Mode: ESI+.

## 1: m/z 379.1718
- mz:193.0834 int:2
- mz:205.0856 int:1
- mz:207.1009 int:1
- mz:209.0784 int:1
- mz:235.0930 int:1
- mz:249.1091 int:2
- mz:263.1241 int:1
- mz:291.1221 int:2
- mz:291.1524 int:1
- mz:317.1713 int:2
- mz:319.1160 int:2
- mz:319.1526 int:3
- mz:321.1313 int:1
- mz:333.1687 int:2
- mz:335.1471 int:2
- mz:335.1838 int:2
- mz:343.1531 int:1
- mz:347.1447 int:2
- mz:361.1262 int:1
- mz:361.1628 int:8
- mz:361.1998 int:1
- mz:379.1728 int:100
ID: C18H28NaO7+; most likely C18H28O7 as [M+Na]+. No structure assigned. tR 306 s.

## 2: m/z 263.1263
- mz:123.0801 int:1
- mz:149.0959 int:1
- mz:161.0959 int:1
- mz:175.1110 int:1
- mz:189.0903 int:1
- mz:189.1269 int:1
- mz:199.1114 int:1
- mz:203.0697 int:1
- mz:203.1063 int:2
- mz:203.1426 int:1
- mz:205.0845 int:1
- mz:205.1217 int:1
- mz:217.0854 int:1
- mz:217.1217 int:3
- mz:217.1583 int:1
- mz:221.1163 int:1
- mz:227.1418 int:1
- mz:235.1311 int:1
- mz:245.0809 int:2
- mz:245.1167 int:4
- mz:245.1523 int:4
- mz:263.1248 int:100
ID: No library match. Formula: undetermined. Precursor loses H2O to 245.1167, CH2O2 to 217.1217, C2H6O to 217.0854, C2H4O2 to 203.1063. Fragments with one fitting formula: 149.0959 C10H13O+, 123.0801 C8H11O+. tR 308 s.

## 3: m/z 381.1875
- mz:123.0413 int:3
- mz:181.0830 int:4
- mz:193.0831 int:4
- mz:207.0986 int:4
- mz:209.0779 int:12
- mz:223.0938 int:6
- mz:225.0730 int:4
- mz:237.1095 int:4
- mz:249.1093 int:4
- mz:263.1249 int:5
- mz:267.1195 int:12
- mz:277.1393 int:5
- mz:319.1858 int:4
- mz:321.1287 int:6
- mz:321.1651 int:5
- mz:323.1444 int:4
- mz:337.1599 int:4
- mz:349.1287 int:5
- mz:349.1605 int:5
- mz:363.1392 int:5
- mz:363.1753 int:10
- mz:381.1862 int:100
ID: Tentative composition C18H30NaO7+. tR 316 s.
Annotated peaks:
- 123.0413 C5H8NaO2+
- 181.0830 C8H14NaO3+
- 193.0831 C9H14NaO3+
- 207.0986 C10H16NaO3+
- 209.0779 C9H14NaO4+
- 223.0938 C10H16NaO4+
- 225.0730 C9H14NaO5+
- 237.1095 C11H18NaO4+
- 249.1093 C12H18NaO4+
- 263.1249 C13H20NaO4+
- 267.1195 C12H20NaO5+
- 277.1393 C14H22NaO4+
- 319.1858 C17H28NaO4+ (CH2O3 lost)
- 321.1287 C15H22NaO6+ (C3H8O lost)
- 321.1651 C16H26NaO5+ (C2H4O2 lost)
- 323.1444 C15H24NaO6+ (C3H6O lost)
- 337.1599 C16H26NaO6+ (C2H4O lost)
- 349.1605 C17H26NaO6+ (CH4O lost)
- 363.1753 C18H28NaO6+ (H2O lost)
- 381.1862 precursor

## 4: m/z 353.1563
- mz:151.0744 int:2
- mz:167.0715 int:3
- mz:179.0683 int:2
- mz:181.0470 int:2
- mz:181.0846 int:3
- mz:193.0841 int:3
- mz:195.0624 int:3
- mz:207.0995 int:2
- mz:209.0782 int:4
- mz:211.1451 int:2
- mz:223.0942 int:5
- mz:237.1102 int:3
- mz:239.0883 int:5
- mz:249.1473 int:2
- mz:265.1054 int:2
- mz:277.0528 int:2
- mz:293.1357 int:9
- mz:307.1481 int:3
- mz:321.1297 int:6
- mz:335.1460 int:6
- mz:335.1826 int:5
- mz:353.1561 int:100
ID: Tentative composition C16H26NaO7+. This scan alone may not settle the call. tR 318 s.
Annotated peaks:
- 151.0744 C9H11O2+
- 181.0470 C7H10NaO4+
- 181.0846 C10H13O3+
- 193.0841 C11H13O3+
- 195.0624 C8H12NaO4+
- 209.0782 C9H14NaO4+
- 237.1102 C13H17O4+
- 239.0883 C10H16NaO5+
- 249.1473 C15H21O3+
- 265.1054 C14H17O5+ (C2H9NaO2 lost)
- 293.1357 C14H22NaO5+ (C2H4O2 lost)
- 321.1297 C15H22NaO6+ (CH4O lost)
- 335.1460 C16H24NaO6+ (H2O lost)
- 353.1561 precursor

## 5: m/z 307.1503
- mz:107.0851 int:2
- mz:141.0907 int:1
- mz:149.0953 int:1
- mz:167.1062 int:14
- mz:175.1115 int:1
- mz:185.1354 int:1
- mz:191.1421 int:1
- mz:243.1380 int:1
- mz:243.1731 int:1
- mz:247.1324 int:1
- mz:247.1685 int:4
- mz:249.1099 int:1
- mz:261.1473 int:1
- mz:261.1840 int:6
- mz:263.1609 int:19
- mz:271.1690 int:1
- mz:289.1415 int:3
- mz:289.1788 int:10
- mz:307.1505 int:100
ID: C15H24NaO5+; most likely C15H24O5 as [M+Na]+. No structure assigned. tR 324 s.
Annotated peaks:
- 107.0851 C8H11+
- 141.0907 C8H13O2+
- 149.0953 C10H13O+
- 167.1062 C10H15O2+
- 175.1115 C12H15O+
- 191.1421 C13H19O+
- 247.1324 C15H19O3+ (H5NaO2 lost)
- 263.1609 C14H24NaO3+ (CO2 lost)
- 307.1505 precursor

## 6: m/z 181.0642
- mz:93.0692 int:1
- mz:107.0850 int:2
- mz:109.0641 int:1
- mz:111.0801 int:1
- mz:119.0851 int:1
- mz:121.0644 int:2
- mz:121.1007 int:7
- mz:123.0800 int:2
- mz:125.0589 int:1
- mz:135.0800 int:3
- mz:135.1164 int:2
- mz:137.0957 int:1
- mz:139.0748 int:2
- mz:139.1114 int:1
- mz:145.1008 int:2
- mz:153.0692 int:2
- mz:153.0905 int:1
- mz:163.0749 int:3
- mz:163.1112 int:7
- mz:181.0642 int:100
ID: The ion is C13H9O+. May be an in-source fragment. tR 326 s.

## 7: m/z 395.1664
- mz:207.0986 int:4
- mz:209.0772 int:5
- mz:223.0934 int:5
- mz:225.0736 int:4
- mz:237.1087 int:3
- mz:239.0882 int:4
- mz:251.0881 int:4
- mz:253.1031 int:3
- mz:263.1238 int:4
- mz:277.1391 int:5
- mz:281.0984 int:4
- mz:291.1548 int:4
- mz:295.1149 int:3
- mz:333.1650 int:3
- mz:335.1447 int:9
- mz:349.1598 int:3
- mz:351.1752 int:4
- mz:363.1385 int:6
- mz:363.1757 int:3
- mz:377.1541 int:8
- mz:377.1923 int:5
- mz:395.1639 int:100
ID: Tentative composition C18H28NaO8+. tR 328 s.
Annotated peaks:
- 207.0986 C10H16NaO3+
- 209.0772 C9H14NaO4+
- 223.0934 C10H16NaO4+
- 237.1087 C11H18NaO4+
- 239.0882 C10H16NaO5+
- 251.0881 C11H16NaO5+
- 253.1031 C11H18NaO5+
- 263.1238 C13H20NaO4+
- 277.1391 C14H22NaO4+
- 281.0984 C12H18NaO6+
- 291.1548 C15H24NaO4+
- 295.1149 C13H20NaO6+
- 333.1650 C17H26NaO5+ (CH2O3 lost)
- 335.1447 C16H24NaO6+ (C2H4O2 lost)
- 349.1598 C17H26NaO6+ (CH2O2 lost)
- 351.1752 C17H28NaO6+ (CO2 lost)
- 363.1385 C17H24NaO7+ (CH4O lost)
- 377.1541 C18H26NaO7+ (H2O lost)
- 395.1639 precursor

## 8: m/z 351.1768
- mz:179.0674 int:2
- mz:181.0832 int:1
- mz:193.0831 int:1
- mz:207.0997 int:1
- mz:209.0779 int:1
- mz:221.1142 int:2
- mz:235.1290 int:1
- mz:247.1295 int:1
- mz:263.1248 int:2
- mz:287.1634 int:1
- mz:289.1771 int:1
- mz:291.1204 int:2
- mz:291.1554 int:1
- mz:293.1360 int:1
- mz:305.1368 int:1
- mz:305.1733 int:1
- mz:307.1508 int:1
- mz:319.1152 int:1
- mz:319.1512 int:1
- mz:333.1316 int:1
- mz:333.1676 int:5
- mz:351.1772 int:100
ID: Tentative composition C17H28NaO6+. This scan alone may not settle the call. tR 330 s.
Chance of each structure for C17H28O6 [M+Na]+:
- 0.31 CCCCCCCCCCC(C(=O)O)C1(C(=O)O)CCC(=O)O1
- 0.69 other
Annotated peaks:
- 179.0674 C8H12NaO3+
- 181.0832 C8H14NaO3+
- 193.0831 C9H14NaO3+
- 207.0997 C12H15O3+
- 209.0779 C9H14NaO4+
- 221.1142 C11H18NaO3+
- 235.1290 C12H20NaO3+
- 247.1295 C13H20NaO3+
- 263.1248 C13H20NaO4+ (C4H8O2 lost)
- 289.1771 C16H26NaO3+ (CH2O3 lost)
- 291.1554 C15H24NaO4+ (C2H4O2 lost)
- 307.1508 C15H24NaO5+ (C2H4O lost)
- 319.1512 C16H24NaO5+ (CH4O lost)
- 351.1772 precursor

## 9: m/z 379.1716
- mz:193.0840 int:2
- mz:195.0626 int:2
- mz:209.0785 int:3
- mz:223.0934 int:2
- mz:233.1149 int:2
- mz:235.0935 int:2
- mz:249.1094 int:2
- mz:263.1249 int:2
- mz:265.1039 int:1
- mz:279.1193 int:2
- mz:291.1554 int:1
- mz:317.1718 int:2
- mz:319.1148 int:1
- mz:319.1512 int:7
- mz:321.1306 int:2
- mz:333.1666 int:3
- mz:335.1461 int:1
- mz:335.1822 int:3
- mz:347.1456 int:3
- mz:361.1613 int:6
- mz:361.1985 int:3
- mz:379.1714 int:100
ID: Tentative composition C18H28NaO7+. tR 333 s.
Annotated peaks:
- 195.0626 C8H12NaO4+
- 209.0785 C9H14NaO4+
- 223.0934 C10H16NaO4+
- 235.0935 C11H16NaO4+
- 249.1094 C12H18NaO4+
- 263.1249 C13H20NaO4+
- 265.1039 C12H18NaO5+
- 279.1193 C13H20NaO5+
- 291.1554 C15H24NaO4+ (C3H4O3 lost)
- 317.1718 C17H26NaO4+ (CH2O3 lost)
- 319.1148 C15H20NaO6+ (C3H8O lost)
- 319.1512 C16H24NaO5+ (C2H4O2 lost)
- 333.1666 C17H26NaO5+ (CH2O2 lost)
- 335.1461 C16H24NaO6+ (C2H4O lost)
- 335.1822 C17H28NaO5+ (CO2 lost)
- 347.1456 C17H24NaO6+ (CH4O lost)
- 361.1613 C18H26NaO6+ (H2O lost)
- 379.1714 precursor

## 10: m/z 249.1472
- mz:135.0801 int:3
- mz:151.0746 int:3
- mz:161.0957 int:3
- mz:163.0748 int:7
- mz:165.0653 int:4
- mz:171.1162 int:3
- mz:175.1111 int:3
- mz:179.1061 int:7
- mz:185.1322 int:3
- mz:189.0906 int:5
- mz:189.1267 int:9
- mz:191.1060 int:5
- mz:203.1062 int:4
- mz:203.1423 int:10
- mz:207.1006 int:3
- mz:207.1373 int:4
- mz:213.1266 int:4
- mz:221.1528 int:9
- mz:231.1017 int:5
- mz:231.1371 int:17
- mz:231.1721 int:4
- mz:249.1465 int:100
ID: The ion is C15H21O3+. This scan alone may not settle the call. tR 335 s.
Annotated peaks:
- 135.0801 C9H11O+
- 151.0746 C9H11O2+ (C6H10O lost)
- 161.0957 C11H13O+ (C4H8O2 lost)
- 163.0748 C10H11O2+ (C5H10O lost)
- 171.1162 C13H15+ (C2H6O3 lost)
- 175.1111 C12H15O+ (C3H6O2 lost)
- 179.1061 C11H15O2+ (C4H6O lost)
- 185.1322 C14H17+ (CH2O2 + H2O lost)
- 189.0906 C12H13O2+ (C3H8O lost)
- 189.1267 C13H17O+ (C2H4O2 lost)
- 191.1060 C12H15O2+ (C3H6O lost)
- 203.1062 C13H15O2+ (C2H6O lost)
- 203.1423 C14H19O+ (CH2O2 lost)
- 207.1006 C12H15O3+ (C3H6 lost)
- 207.1373 C13H19O2+ (C2H2O lost)
- 213.1266 C15H17O+ (2 H2O lost)
- 221.1528 C14H21O2+ (CO lost)
- 231.1371 C15H19O2+ (H2O lost)
- 249.1465 precursor

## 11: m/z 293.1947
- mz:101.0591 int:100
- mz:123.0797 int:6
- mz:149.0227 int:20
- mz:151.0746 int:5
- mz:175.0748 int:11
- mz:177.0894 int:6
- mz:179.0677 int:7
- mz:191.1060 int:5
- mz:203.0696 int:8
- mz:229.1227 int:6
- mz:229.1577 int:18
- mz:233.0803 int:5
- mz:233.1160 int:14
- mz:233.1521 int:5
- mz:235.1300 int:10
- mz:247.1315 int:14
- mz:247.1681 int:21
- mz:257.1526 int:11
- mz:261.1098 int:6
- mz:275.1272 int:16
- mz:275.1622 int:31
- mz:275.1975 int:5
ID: The ion is C14H29O6+. tR 338 s.

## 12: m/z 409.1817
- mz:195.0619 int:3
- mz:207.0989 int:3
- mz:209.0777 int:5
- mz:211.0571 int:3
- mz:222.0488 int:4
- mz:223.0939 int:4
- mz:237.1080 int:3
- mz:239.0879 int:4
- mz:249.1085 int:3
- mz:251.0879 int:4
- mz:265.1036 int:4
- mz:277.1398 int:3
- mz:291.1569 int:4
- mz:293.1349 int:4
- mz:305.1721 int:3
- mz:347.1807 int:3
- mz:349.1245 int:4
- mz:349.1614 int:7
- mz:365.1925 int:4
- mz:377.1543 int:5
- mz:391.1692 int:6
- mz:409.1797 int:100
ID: C19H30NaO8+; most likely C19H30O8 as [M+Na]+. No structure assigned. tR 342 s.
Annotated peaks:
- 195.0619 C8H12NaO4+
- 207.0989 C10H16NaO3+
- 209.0777 C9H14NaO4+
- 211.0571 C8H12NaO5+
- 222.0488 C9H11NaO5+•
- 223.0939 C10H16NaO4+
- 237.1080 C11H18NaO4+
- 239.0879 C10H16NaO5+
- 249.1085 C12H18NaO4+
- 251.0879 C11H16NaO5+
- 265.1036 C12H18NaO5+
- 277.1398 C14H22NaO4+
- 291.1569 C17H23O4+
- 293.1349 C14H22NaO5+
- 347.1807 C18H28NaO5+ (CH2O3 lost)
- 349.1245 C16H22NaO7+ (C3H8O lost)
- 349.1614 C17H26NaO6+ (C2H4O2 lost)
- 365.1925 C18H30NaO6+ (CO2 lost)
- 377.1543 C18H26NaO7+ (CH4O lost)
- 409.1797 precursor

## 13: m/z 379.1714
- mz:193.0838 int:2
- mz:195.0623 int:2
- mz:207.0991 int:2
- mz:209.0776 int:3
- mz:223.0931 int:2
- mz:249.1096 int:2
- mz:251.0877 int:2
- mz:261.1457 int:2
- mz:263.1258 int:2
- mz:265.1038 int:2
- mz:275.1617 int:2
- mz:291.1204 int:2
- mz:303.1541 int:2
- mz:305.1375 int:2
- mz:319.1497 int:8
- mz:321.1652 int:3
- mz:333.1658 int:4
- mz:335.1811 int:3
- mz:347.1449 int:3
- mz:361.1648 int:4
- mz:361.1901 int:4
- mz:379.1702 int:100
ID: Tentative composition C18H28NaO7+. tR 354 s.
Annotated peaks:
- 195.0623 C8H12NaO4+
- 207.0991 C10H16NaO3+
- 209.0776 C9H14NaO4+
- 223.0931 C10H16NaO4+
- 249.1096 C12H18NaO4+
- 251.0877 C11H16NaO5+
- 261.1457 C14H22NaO3+
- 263.1258 C15H19O4+
- 265.1038 C12H18NaO5+
- 291.1204 C16H19O5+ (C2H9NaO2 lost)
- 305.1375 C17H21O5+ (CH7NaO2 lost)
- 319.1497 C16H24NaO5+ (C2H4O2 lost)
- 321.1652 C16H26NaO5+ (C2H2O2 lost)
- 333.1658 C17H26NaO5+ (CH2O2 lost)
- 335.1811 C17H28NaO5+ (CO2 lost)
- 347.1449 C17H24NaO6+ (CH4O lost)
- 379.1702 precursor

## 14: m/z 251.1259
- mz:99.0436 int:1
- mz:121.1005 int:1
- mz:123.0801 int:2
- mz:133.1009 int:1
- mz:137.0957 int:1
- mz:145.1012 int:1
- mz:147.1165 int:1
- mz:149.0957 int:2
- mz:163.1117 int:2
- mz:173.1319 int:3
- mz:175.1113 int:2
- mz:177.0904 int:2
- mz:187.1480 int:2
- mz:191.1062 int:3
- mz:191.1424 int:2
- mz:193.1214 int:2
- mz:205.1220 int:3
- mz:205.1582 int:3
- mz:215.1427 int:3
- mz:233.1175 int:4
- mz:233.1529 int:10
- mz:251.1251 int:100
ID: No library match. Formula: undetermined. Fragments with one fitting formula: 173.1319 C13H17+, 149.0957 C10H13O+, 147.1165 C11H15+, 137.0957 C9H13O+, 133.1009 C10H13+, 123.0801 C8H11O+, 121.1005 C9H13+, 99.0436 C5H7O2+. tR 356 s.

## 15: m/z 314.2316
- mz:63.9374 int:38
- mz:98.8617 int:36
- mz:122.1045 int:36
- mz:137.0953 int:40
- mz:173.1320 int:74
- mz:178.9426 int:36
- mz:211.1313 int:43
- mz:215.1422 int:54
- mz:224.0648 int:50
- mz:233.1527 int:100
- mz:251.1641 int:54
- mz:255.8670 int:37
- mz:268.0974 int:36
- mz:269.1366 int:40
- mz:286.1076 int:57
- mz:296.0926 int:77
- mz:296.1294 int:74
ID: Tentative composition C17H32NO4+. tR 357 s.

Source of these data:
Source given for the study: environmental samples
MS platform: LTQ Orbitrap Elite
Run details: material: sea spray aerosol on filter
Title: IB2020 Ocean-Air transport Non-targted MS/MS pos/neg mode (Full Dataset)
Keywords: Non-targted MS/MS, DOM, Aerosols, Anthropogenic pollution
